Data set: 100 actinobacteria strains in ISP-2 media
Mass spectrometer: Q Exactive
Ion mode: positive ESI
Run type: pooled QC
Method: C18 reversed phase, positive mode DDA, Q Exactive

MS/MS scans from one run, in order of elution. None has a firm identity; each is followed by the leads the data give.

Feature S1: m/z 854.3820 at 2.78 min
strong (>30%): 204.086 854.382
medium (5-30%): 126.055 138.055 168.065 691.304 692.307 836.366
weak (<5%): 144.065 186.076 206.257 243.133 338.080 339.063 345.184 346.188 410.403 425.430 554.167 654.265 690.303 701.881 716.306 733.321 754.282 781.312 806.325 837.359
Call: Small ions: 168.065 C8H10NO3+, 144.065 C6H10NO3+, 138.055 C7H8NO2+, 126.055 C6H8NO2+.

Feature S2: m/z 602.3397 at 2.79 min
strong (>30%): 184.097 [C9H14NO3+] 201.123 [C9H17N2O3+] 283.129 [C13H19N2O5+] 301.139 [C13H21N2O6+]
medium (5-30%): 166.086 [C9H12NO2+] 183.149 [C10H19N2O+] 185.100 211.144 [C11H19N2O2+] 219.134 [C9H19N2O4+] 358.197 [C16H28N3O6+] 401.239 419.250 [C18H35N4O7+]
weak (<5%): 100.039 165.102 183.113 261.145 284.132 501.255
Call: Tentatively O=C1CCC(=O)N(O)CCCCCNC(=O)CCC(=O)N(O)CCCCCOC(=O)CCC(=O)N(O)CCCCCN1 or a related isomer (C27H47N5O10, [M+H]+).
Candidates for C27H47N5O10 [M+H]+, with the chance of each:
- O=C1CCC(=O)N(O)CCCCCNC(=O)CCC(=O)N(O)CCCCCOC(=O)CCC(=O)N(O)CCCCCN1 (0.28)
- other (0.72)

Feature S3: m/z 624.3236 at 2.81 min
strong (>30%): 624.321 [precursor]
medium (5-30%): 201.123 [C9H17N2O3+] 229.119 [C10H17N2O4+] 235.108 [C12H15N2O3+] 263.103 [C13H15N2O4+] 323.205 [C14H28N4NaO3+] 324.189 [C14H27N3NaO4+] 378.129 [C17H23NaO8+•] 423.221 424.205 524.305
weak (<5%): 106.063 [C5H9NNa+] 120.081 [C8H10N+] 148.060 [C5H10NO4+] 187.108 [C8H15N2O3+] 207.113 [C11H15N2O2+] 215.139 [C10H19N2O3+] 221.092 [C11H13N2O3+] 223.105 [C9H16N2NaO3+] 224.089 [C9H15NNaO4+] 247.129 360.119 364.150 [C17H22N3O6+] 379.132 425.208 523.240 [C24H35N4O9+] 525.308 606.311 [C27H45N5NaO9+ (H2O lost)]
Call: Best ion formula, uncertain: C27H47N5NaO10+. This scan alone may not settle the call.
Candidates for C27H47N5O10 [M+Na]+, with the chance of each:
- O=C1CCC(=O)N(O)CCCCCNC(=O)CCC(=O)N(O)CCCCCOC(=O)CCC(=O)N(O)CCCCCN1 (0.25)
- other (0.75)

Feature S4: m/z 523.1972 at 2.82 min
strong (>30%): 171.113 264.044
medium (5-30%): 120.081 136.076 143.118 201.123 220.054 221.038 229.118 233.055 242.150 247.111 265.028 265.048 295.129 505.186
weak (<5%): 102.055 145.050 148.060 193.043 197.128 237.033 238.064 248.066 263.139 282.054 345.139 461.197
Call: Mass differences fit H2O to 505.186. Small ions: 171.113 C8H15N2O2+, 143.118 C7H15N2O+, 136.076 C8H10NO+, 120.081 C8H10N+. Formula candidates: C30H27N4O5+ (score 0.27, explains 93%); C22H31N6O7S+ (score 0.12, explains 100%).

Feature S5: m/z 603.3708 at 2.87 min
strong (>30%): 201.123 [C9H17N2O3+] 243.134 [C11H19N2O4+] 361.244 [C16H33N4O5+]
medium (5-30%): 161.128 [C7H17N2O2+] 184.097 [C9H14NO3+] 202.127 229.155 [C11H21N2O3+] 244.138 283.129 [C13H19N2O5+] 401.239 [C18H33N4O6+] 443.250 [C20H35N4O7+]
weak (<5%): 144.102 165.102 183.113 [C9H15N2O2+] 362.248 402.242
Call: Likely CC(=O)NCCCCCN(O)C(=O)CCC(=O)NCCCCCN(O)C(=O)CCC(=O)NCCCCCN(O)C(C)=O or a close isomer (C27H50N6O9, [M+H]+). Class: Fatty Acyls.
Candidates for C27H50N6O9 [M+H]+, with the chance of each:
- CC(=O)NCCCCCN(O)C(=O)CCC(=O)NCCCCCN(O)C(=O)CCC(=O)NCCCCCN(O)C(C)=O (0.19)
- other (0.81)

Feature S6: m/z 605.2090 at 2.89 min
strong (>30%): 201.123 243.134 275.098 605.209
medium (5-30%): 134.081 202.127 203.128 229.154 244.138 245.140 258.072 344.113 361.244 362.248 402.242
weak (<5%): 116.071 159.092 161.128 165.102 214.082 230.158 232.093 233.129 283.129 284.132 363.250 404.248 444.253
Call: Small ions: 165.102 C9H13N2O+, 161.128 C7H17N2O2+, 159.092 C10H11N2+, 134.081 C5H12NO3+, 116.071 C5H10NO2+.

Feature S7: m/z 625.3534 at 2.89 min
strong (>30%): 625.349 [precursor]
weak (<5%): 106.063 [C5H9NNa+] 183.110 [C7H16N2NaO2+] 185.165 [C10H21N2O+] 211.144 [C11H19N2O2+] 213.159 [C11H21N2O2+] 215.139 [C10H19N2O3+] 223.105 [C9H16N2NaO3+] 229.155 [C11H21N2O3+] 235.107 [C12H15N2O3+] 263.139 [C14H19N2O3+] 283.127 323.205 324.209 [C22H28O2+•] 365.215 383.226 419.118 423.222 424.226 [C15H35N3NaO9+] 425.227 465.231 483.243 523.324 [C25H43N6O6+] 524.327 525.329 565.332 [C25H46N6NaO7+ (C2H4O2 lost)] 607.314 623.336
Call: Likely CC(=O)NCCCCCN(O)C(=O)CCC(=O)NCCCCCN(O)C(=O)CCC(=O)NCCCCCN(O)C(C)=O or a close isomer (C27H50N6O9, [M+Na]+).
Candidates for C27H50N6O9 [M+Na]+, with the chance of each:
- CC(=O)NCCCCCN(O)C(=O)CCC(=O)NCCCCCN(O)C(=O)CCC(=O)NCCCCCN(O)C(C)=O (0.27)
- other (0.73)

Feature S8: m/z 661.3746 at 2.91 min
strong (>30%): 201.123 [C9H17N2O3+] 283.129 [C13H19N2O5+] 301.139 [C13H21N2O6+] 361.244 [C16H33N4O5+]
medium (5-30%): 161.128 [C7H17N2O2+] 165.102 [C9H13N2O+] 243.134 [C11H19N2O4+] 302.143 362.247 401.239
weak (<5%): 154.086 [C8H12NO2+] 183.113 [C9H15N2O2+] 202.127 219.134 284.132 419.250 501.255 [C22H37N4O9+]
Call: Tentatively Fulvivirgamide B2, CC(=O)NCCCCCN(O)C(=O)CCC(=O)NCCCCCN(O)C(=O)CCC(=O)NCCCCCN(O)C(=O)CCC(=O)O or a related isomer (C29H52N6O11, [M+H]+). Class: Fatty Acyls.
Candidates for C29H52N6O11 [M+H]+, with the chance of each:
- Fulvivirgamide B2, CC(=O)NCCCCCN(O)C(=O)CCC(=O)NCCCCCN(O)C(=O)CCC(=O)NCCCCCN(O)C(=O)CCC(=O)O (0.35)
- N-Succinyldesferrioxamine B, CC(=O)N(O)CCCCCNC(=O)CCC(=O)N(O)CCCCCNC(=O)CCC(=O)N(O)CCCCCNC(=O)CCC(=O)O (0.08)
- other (0.57)

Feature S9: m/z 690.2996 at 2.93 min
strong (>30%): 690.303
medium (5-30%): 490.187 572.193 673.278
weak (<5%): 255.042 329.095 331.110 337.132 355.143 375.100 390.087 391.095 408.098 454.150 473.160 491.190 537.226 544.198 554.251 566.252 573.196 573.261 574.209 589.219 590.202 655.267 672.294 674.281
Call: Formula candidates: C37H44N3O10+ (score 0.11, explains 90%).

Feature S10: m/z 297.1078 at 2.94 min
strong (>30%): 116.070 [C5H10NO2+] 136.039 [C7H6NO2+] 164.034 [C8H6NO3+]
medium (5-30%): 134.081 [C5H12NO3+] 154.050 [C7H8NO3+] 182.045 [C8H8NO4+] 237.087 [C11H13N2O4+ (C2H4O2 lost)] 251.102 [C12H15N2O4+ (CH2O2 lost)] 279.097 [C13H15N2O5+ (H2O lost)]
weak (<5%): 165.037 209.092
Call: [M+H]+ of C13H16N2O6; best candidate, uncertain: COC(=O)C(NC(=O)c1cccc(NC=O)c1O)C(C)O. Class: Benzene and substituted derivatives.
Candidates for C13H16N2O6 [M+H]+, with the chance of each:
- COC(=O)C(NC(=O)c1cccc(NC=O)c1O)C(C)O (0.69)
- other (0.31)

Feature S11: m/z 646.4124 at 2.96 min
strong (>30%): 201.123 [C9H17N2O3+] 401.239 [C18H33N4O6+] 601.355 [C27H49N6O9+ (C2H7N lost)]
medium (5-30%): 166.086 [C9H12NO2+] 183.113 [C9H15N2O2+] 283.129 [C13H19N2O5+] 301.139 402.242 602.358
weak (<5%): 154.086 165.102 202.126 625.314 626.316 629.278
Call: Ion C29H56N7O9+, likely [M+H]+ of C29H55N7O9; structure open.

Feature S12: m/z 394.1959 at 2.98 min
strong (>30%): 120.081 [C8H10N+] 217.097 [C12H13N2O2+] 235.108 [C12H15N2O3+] 263.103 [C13H15N2O4+]
medium (5-30%): 121.084 132.102 [C6H14NO2+] 191.118 [C11H15N2O+] 201.123 [C9H17N2O3+] 229.118 [C10H17N2O4+] 236.112 247.129 [C10H19N2O5+] 258.160 [C15H20N3O+] 275.186
weak (<5%): 166.086 174.128 [C12H16N+] 175.087 [C10H11N2O+] 200.139 219.099 259.164 264.106 276.190 376.186
Call: Ion C19H28N3O6+, likely [M+H]+ of C19H27N3O6; structure open. Class: Polypeptides.
Candidates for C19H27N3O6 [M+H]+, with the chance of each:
- Phe-Asp-Ile, CCC(C)C(NC(=O)C(CC(=O)O)NC(=O)C(N)Cc1ccccc1)C(=O)O (0.19)
- Phe-Asp-Leu, CC(C)CC(NC(=O)C(CC(=O)O)NC(=O)C(N)Cc1ccccc1)C(=O)O (0.13)
- other (0.68)

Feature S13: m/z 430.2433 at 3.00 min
strong (>30%): 216.123 [C10H18NO4+]
medium (5-30%): 123.117 [C9H15+] 159.065 [C7H11O4+] 176.092 [C7H14NO4+] 217.126 430.244 [precursor]
weak (<5%): 115.039 242.139
Call: [M+H]+ of C21H35NO8, probably COC(=O)CCC(=O)OCCN1C(C)(C)CC(OC(=O)CCC(=O)OC)CC1(C)C. Class: Carboxylic acids and derivatives.
Candidates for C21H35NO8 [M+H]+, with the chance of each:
- COC(=O)CCC(=O)OCCN1C(C)(C)CC(OC(=O)CCC(=O)OC)CC1(C)C (0.77)
- other (0.23)

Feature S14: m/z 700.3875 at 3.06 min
strong (>30%): 203.102 [C8H15N2O4+] 286.139 [C12H20N3O5+] 385.208 399.224
medium (5-30%): 171.113 [C8H15N2O2+] 229.118 [C10H17N2O4+] 239.175 [C13H23N2O2+] 270.181 [C13H24N3O3+] 283.165 [C14H23N2O4+] 284.197 [C14H26N3O3+] 328.186 [C15H26N3O5+] 340.186 367.197 371.228 396.249 [C20H34N3O5+] 453.271 470.297 498.292
weak (<5%): 143.118 [C7H15N2O+] 201.123 [C9H17N2O3+] 204.106 215.102 [C9H15N2O4+] 339.203 [C16H27N4O4+] 357.213 386.211 400.226 452.286 471.300
Call: Ion C31H54N7O11+, likely [M+H]+ of C31H53N7O11; structure open.

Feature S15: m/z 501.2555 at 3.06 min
strong (>30%): 201.123 [C9H17N2O3+] 283.129 [C13H19N2O5+] 301.139 [C13H21N2O6+]
medium (5-30%): 100.039 [C4H6NO2+] 102.091 [C5H12NO+] 154.086 [C8H12NO2+] 165.102 [C9H13N2O+] 166.086 [C9H12NO2+] 183.113 [C9H15N2O2+] 184.097 [C9H14NO3+] 185.128 [C9H17N2O2+] 199.144 [C10H19N2O2+] 202.126 219.134 [C9H19N2O4+] 229.155 [C11H21N2O3+] 284.132 284.197 [C14H26N3O3+] 302.148 401.239 [C18H33N4O6+]
weak (<5%): 120.080 [C8H10N+] 129.102 138.091 157.133 168.102 [C9H14NO2+] 171.149 [C9H19N2O+] 202.107 215.139 270.181 [C13H24N3O3+]
Call: Ion C22H37N4O9+, likely [M+H]+ of C22H36N4O9; structure open.
Candidates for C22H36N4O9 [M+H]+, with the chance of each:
- O=C1CCC(=O)OC(=O)CCC(=O)N(O)CCCCCNC(=O)CCC(=O)N(O)CCCCCN1 (in silico) (0.17)
- other (0.83)

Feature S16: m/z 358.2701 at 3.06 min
strong (>30%): 199.180 [C11H23N2O+]
medium (5-30%): 143.094 200.184 216.123 [C10H18NO4+] 227.175 [C12H23N2O2+] 245.186 [C12H25N2O3+]
weak (<5%): 123.117 159.065 250.154
Call: Ion C18H36N3O4+, likely [M+H]+ of C18H35N3O4; structure open.
Candidates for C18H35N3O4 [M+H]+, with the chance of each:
- Leu-leu-leu, CC(C)CC(N)C(=O)NC(CC(C)C)C(=O)NC(CC(C)C)C(=O)O (0.17)
- Ile-Ile-Ile, CCC(C)C(N)C(=O)NC(C(=O)NC(C(=O)O)C(C)CC)C(C)CC (0.03)
- other (0.80)

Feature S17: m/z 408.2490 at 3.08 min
strong (>30%): 120.081 [C8H10N+] 136.076 [C8H10NO+] 249.123 [C13H17N2O3+] 249.160 [C14H21N2O2+]
medium (5-30%): 128.107 [C7H14NO+] 186.091 [C12H12NO+] 243.134 [C11H19N2O4+] 245.186 [C12H25N2O3+] 250.163 277.118 [C14H17N2O4+] 277.154 [C15H21N2O3+] 287.196 [C14H27N2O4+]
weak (<5%): 132.102 166.086 180.102 201.123 250.127
Call: Tentatively Neurotensin 11-13, CCC(C)C(NC(=O)C(N)Cc1ccc(O)cc1)C(=O)NC(CC(C)C)C(=O)O or a related isomer (C21H33N3O5, [M+H]+).
Candidates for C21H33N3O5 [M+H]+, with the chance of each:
- Tyr-Leu-Leu, CC(C)CC(NC(=O)C(CC(C)C)NC(=O)C(N)Cc1ccc(O)cc1)C(=O)O (0.07)
- Neurotensin 11-13, CCC(C)C(NC(=O)C(N)Cc1ccc(O)cc1)C(=O)NC(CC(C)C)C(=O)O (0.04)
- other (0.89)

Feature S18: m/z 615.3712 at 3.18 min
strong (>30%): 201.123 [C9H17N2O3+] 215.139 [C10H19N2O3+] 401.239 [C18H33N4O6+] 415.255 [C19H35N4O6+] 615.372 [precursor]
medium (5-30%): 100.039 [C4H6NO2+] 116.107 [C6H14NO+] 154.086 [C8H12NO2+] 165.102 [C9H13N2O+] 166.086 [C9H12NO2+] 168.102 [C9H14NO2+] 183.113 [C9H15N2O2+] 197.128 [C10H17N2O2+] 202.126 229.155 [C11H21N2O3+] 283.128 [C13H19N2O5+] 297.144 [C14H21N2O5+] 315.155 [C14H23N2O6+] 402.242 416.258
weak (<5%): 120.081 129.102 185.165 [C10H21N2O+] 216.142 267.133 301.139 [C13H21N2O6+] 397.244 597.360
Call: Likely Desferrioxamine X3, O=C1CCC(=O)N(O)CCCCCCNC(=O)CCC(=O)N(O)CCCCCNC(=O)CCC(=O)N(O)CCCCCN1 or a close isomer (C28H50N6O9, [M+H]+). Class: Macrolactams.
Candidates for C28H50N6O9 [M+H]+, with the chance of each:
- Desferrioxamine X3, O=C1CCC(=O)N(O)CCCCCCNC(=O)CCC(=O)N(O)CCCCCNC(=O)CCC(=O)N(O)CCCCCN1 (0.33)
- other (0.67)

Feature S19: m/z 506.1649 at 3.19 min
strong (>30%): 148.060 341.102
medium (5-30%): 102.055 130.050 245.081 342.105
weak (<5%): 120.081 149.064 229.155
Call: Small ions: 148.060 C5H10NO4+, 130.050 C5H8NO3+, 102.055 C4H8NO2+.
